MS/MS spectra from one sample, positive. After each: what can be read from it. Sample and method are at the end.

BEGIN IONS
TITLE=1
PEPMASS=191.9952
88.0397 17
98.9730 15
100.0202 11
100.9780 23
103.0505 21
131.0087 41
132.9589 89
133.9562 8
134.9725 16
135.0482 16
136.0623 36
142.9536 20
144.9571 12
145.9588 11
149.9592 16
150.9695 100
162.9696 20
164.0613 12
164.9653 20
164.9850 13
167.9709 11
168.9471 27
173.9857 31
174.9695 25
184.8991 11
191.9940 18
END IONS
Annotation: Ion formula probably C5H6NO5S+. This ion alone may not settle the call. Elutes at 0.9 min.

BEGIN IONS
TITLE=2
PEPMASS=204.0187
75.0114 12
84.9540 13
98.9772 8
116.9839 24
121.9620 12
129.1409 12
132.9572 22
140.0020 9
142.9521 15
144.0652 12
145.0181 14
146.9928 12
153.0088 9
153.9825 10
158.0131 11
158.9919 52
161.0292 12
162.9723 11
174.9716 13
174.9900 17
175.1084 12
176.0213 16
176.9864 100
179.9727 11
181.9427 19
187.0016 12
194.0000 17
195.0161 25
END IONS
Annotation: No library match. Formula: undetermined. Neutral losses: CH2O2 to 158.0131. Elutes at 1.4 min.

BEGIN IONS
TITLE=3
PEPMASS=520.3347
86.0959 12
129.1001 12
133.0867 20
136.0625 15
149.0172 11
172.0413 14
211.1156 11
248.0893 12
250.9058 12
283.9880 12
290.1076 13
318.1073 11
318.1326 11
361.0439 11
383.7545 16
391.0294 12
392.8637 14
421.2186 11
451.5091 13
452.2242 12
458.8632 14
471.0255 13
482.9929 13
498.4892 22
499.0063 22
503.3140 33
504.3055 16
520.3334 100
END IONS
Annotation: Ion formula probably C22H50NO12+. This scan alone may not settle the call. Elutes at 2.1 min.

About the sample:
Sample origin: Mus musculus
Instrument: maXis
Study: CalTech murine model autism study
